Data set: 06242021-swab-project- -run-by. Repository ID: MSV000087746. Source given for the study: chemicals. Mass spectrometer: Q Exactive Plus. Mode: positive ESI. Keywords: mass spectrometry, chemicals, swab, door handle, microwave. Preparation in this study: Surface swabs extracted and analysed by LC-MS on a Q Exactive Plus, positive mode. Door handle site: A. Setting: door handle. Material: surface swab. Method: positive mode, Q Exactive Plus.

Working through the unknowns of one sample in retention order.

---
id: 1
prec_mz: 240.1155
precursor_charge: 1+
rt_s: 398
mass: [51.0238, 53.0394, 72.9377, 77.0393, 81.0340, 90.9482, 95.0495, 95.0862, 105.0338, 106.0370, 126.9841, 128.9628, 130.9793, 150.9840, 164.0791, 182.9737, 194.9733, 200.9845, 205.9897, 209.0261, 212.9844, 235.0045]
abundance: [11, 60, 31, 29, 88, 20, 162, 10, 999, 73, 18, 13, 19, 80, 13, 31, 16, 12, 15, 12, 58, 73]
assignment: [null, "C4H5+", null, null, "C5H5O+", null, "C6H7O+", null, "C7H5O+", null, null, null, null, null, null, null, null, null, null, null, null, null]
-> Ion formula probably C13H19ClNO+. Likely class: Benzene and substituted derivatives. (p = 0.79)

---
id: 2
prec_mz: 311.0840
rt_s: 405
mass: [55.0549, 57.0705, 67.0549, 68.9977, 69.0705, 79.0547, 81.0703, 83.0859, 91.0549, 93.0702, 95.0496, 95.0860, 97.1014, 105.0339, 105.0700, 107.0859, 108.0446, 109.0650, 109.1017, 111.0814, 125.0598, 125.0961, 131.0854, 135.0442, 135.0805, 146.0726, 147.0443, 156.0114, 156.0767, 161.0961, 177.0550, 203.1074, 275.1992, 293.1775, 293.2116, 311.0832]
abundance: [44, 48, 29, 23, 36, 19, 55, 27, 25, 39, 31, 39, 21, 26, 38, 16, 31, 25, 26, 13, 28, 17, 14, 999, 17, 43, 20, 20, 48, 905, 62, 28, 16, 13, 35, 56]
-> Small ions: 81.0703 C6H9+. Candidate ion formulas, none certain: C18H16O3P+ 0.08.

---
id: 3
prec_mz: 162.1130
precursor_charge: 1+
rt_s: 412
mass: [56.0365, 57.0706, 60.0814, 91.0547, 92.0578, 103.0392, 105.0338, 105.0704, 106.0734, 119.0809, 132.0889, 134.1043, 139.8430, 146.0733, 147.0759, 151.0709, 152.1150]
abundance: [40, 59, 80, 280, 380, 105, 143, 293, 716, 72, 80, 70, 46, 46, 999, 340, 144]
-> Ion formula probably C7H16NO3+.

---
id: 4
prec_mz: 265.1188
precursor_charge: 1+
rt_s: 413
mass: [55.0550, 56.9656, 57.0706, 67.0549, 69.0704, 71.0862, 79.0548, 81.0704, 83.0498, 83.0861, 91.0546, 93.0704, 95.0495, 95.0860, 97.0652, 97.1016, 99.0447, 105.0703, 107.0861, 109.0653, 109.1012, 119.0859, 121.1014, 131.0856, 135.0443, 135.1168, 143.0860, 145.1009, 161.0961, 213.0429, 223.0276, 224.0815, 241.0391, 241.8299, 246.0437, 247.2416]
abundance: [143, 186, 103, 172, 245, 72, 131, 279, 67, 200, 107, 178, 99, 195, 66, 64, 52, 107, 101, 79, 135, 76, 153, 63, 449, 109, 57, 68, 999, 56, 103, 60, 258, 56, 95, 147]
assignment: ["C4H7+", null, "C4H9+", "C5H7+", "C5H9+", "C5H11+", "C6H7+", "C6H9+", "C5H7O+", "C6H11+", "C7H7+", "C7H9+", "C6H7O+", "C7H11+", "C6H9O+", "C7H13+", "C5H7O2+", "C8H9+", "C8H11+", "C7H9O+", "C8H13+", "C9H11+", "C9H13+", "C10H11+", "C8H7O2+", "C10H15+", "C11H11+", "C11H13+", "C11H13O+", null, null, null, null, null, null, null]
-> Ion formula probably C13H17N2O4+. (p = 0.72)

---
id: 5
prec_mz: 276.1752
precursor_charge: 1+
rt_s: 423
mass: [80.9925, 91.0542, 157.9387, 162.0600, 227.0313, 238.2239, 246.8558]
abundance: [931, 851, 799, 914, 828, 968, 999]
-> Composition C20H22N+; not identified further. A better scan would help confirm this.

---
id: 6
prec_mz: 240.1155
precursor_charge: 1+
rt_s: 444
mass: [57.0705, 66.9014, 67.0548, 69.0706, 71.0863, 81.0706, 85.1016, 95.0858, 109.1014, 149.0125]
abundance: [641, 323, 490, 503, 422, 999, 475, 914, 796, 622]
assignment: ["C4H9+", null, "C5H7+", "C5H9+", "C5H11+", "C6H9+", "C6H13+", "C7H11+", "C8H13+", null]
-> Ion formula probably C13H19ClNO+. A better scan would help confirm this. (p = 0.88)

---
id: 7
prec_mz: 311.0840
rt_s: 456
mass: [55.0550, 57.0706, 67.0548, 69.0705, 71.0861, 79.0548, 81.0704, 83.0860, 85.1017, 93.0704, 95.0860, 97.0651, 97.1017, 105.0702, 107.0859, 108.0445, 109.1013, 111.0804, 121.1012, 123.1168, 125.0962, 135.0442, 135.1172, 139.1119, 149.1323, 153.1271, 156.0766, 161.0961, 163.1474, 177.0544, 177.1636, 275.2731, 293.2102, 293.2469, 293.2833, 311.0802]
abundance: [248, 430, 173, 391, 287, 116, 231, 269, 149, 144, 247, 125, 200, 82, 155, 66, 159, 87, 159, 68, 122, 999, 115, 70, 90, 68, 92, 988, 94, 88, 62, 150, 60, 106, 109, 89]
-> Small ions: 111.0804 C7H11O+, 109.1013 C8H13+, 108.0445 C6H6NO+, 107.0859 C8H11+, 105.0702 C8H9+, 97.1017 C7H13+, 97.0651 C6H9O+, 95.0860 C7H11+, 85.1017 C6H13+, 83.0860 C6H11+.

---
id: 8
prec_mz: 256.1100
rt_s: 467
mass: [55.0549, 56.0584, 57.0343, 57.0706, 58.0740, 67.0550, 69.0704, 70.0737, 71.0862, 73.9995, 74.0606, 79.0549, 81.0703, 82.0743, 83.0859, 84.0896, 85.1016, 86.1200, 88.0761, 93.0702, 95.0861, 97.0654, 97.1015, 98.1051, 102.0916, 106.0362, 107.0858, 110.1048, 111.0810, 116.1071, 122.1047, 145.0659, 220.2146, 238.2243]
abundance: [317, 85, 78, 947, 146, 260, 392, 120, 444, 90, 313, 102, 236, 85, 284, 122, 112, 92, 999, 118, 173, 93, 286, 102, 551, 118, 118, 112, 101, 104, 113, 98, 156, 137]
assignment: ["C4H7+", null, "C3H5O+", "C4H9+", null, "C5H7+", "C5H9+", null, "C5H11+", null, "C3H8NO+", "C6H7+", "C6H9+", null, "C6H11+", null, "C6H13+", null, "C4H10NO+", "C7H9+", "C7H11+", "C6H9O+", "C7H13+", null, "C5H12NO+", null, "C8H11+", null, "C7H11O+", "C6H14NO+", null, null, null, null]
-> Ion formula probably C13H19ClNO2+. This spectrum alone may not be enough to confirm it. (p = 0.68)

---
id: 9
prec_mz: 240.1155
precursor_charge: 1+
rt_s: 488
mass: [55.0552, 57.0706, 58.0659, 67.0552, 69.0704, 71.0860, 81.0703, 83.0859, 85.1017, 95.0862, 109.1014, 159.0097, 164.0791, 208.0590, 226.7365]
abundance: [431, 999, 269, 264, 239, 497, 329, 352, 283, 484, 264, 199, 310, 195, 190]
assignment: ["C4H7+", "C4H9+", "C3H8N+", "C5H7+", "C5H9+", "C5H11+", "C6H9+", "C6H11+", "C6H13+", "C7H11+", "C8H13+", null, null, null, null]
-> Likely formula C13H18ClNO ([M+H]+, ion C13H19ClNO+). A better scan would help confirm this. (p = 0.77).
Possible structures for C13H18ClNO [M+H]+ (probability): Pentanochlor, CCCC(C)C(=O)Nc1ccc(C)c(Cl)c1 (0.21); something else (0.79)

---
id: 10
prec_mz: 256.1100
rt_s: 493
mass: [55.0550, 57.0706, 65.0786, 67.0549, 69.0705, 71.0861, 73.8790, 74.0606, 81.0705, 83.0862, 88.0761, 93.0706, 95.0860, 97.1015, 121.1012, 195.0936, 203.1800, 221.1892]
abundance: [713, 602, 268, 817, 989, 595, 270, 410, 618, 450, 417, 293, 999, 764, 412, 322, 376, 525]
assignment: ["C4H7+", "C4H9+", null, "C5H7+", "C5H9+", "C5H11+", null, "C3H8NO+", "C6H9+", "C6H11+", "C4H10NO+", "C7H9+", "C7H11+", "C7H13+", "C9H13+", "C12H16Cl+ loss of CH3NO2", null, null]
-> Ion formula probably C13H19ClNO2+. This spectrum alone may not be enough to confirm it. (p = 0.53)

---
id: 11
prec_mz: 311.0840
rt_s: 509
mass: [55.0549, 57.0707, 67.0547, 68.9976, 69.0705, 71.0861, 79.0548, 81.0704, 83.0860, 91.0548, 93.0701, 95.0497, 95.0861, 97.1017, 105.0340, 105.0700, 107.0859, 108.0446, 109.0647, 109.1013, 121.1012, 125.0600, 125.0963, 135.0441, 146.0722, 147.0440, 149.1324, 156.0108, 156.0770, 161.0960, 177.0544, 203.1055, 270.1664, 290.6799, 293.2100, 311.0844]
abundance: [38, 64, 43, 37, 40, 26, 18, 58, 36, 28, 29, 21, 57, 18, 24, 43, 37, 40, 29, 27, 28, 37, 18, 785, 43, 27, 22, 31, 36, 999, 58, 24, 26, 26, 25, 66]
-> Candidate ion formulas, none certain: C18H16O3P+ 0.64; C19H16ClO2+ 0.29. Under C18H16O3P+: peaks explained: 105.0700 C8H9+, 81.0704 C6H9+, 69.0705 C5H9+, 67.0547 C5H7+, 57.0707 C4H9+.

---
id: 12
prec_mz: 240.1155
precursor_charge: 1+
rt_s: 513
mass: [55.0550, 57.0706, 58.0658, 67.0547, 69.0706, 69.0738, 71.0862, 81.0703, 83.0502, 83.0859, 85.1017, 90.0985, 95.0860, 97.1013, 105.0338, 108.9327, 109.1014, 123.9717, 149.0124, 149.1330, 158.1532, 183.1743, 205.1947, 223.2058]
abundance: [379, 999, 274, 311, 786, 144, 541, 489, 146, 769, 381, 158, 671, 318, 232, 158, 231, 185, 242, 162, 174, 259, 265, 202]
assignment: ["C4H7+", "C4H9+", "C3H8N+", "C5H7+", "C5H9+", null, "C5H11+", "C6H9+", null, "C6H11+", "C6H13+", null, "C7H11+", "C7H13+", "C7H5O+", null, "C8H13+", null, null, "C11H17+ loss of C2H2ClNO", null, null, null, null]
-> Ion formula probably C13H19ClNO+. (p = 0.53)

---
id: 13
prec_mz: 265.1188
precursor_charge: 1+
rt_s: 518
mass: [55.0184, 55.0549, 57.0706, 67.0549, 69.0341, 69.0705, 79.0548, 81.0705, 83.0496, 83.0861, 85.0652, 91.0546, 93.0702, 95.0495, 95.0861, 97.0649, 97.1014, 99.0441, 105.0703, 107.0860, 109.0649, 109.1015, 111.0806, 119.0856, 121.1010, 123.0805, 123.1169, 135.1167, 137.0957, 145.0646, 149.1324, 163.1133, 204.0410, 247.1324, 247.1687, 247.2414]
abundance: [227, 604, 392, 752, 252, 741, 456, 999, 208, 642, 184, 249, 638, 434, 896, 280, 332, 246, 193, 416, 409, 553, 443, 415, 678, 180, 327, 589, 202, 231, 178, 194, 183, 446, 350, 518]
assignment: ["C3H3O+", "C4H7+", "C4H9+", "C5H7+", "C4H5O+", "C5H9+", "C6H7+", "C6H9+", "C5H7O+", "C6H11+", "C5H9O+", "C7H7+", "C7H9+", "C6H7O+", "C7H11+", "C6H9O+", "C7H13+", "C5H7O2+", "C8H9+", "C8H11+", "C7H9O+", "C8H13+", "C7H11O+", "C9H11+", "C9H13+", "C8H11O+", "C9H15+", "C10H15+", "C9H13O+", "C10H9O+", "C11H17+", null, "C11H8O4+•", null, null, null]
-> Composition C13H17N2O4+; not identified further. A better scan would help confirm this. (p = 0.93)

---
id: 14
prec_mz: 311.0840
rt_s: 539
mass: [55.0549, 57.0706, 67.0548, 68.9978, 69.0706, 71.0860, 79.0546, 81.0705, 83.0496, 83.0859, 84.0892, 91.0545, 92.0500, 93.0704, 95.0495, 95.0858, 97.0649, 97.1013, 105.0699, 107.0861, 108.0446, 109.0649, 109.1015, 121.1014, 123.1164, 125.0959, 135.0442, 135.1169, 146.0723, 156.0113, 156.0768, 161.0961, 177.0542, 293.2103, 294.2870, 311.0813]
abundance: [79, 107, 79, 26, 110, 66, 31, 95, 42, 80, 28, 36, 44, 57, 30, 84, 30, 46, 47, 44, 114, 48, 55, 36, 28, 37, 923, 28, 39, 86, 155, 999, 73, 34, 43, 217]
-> Candidate ion formulas, none certain: C18H16O3P+ 0.59; C19H16ClO2+ 0.24. Under C18H16O3P+: peaks explained: 107.0861 C8H11+, 105.0699 C8H9+, 93.0704 C7H9+, 81.0705 C6H9+, 69.0706 C5H9+, 67.0548 C5H7+, 57.0706 C4H9+, 55.0549 C4H7+.

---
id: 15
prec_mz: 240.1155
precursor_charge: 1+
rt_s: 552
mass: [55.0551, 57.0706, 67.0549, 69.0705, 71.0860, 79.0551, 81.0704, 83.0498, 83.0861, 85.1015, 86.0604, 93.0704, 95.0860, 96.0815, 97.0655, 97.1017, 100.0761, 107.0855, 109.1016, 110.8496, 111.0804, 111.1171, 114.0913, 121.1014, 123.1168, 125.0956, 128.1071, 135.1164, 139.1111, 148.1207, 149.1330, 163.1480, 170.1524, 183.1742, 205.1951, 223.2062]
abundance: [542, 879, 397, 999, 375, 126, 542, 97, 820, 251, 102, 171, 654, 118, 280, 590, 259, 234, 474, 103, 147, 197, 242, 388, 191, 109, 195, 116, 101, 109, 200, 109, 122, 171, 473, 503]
assignment: ["C4H7+", "C4H9+", "C5H7+", "C5H9+", "C5H11+", "C6H7+", "C6H9+", "C5H7O+", "C6H11+", "C6H13+", "C4H8NO+", "C7H9+", "C7H11+", "C6H10N+", "C6H9O+", "C7H13+", "C5H10NO+", "C8H11+", "C8H13+", null, "C7H11O+", "C8H15+", "C6H12NO+", "C9H13+", "C9H15+", "C8H13O+", "C7H14NO+", "C10H15+", "C9H15O+", null, "C11H17+ loss of C2H2ClNO", "C12H19+ loss of CClNO", null, null, null, null]
-> Ion formula probably C13H19ClNO+. (p = 0.53)

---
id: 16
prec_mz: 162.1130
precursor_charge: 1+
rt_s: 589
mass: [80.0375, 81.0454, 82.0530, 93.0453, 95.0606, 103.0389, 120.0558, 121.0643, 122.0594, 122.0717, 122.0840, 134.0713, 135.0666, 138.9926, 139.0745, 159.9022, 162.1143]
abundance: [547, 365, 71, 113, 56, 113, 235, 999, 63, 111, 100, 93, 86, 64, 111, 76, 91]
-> Neutral losses: C3H9N to 103.0389. Small ions: 103.0389 C4H7O3+.
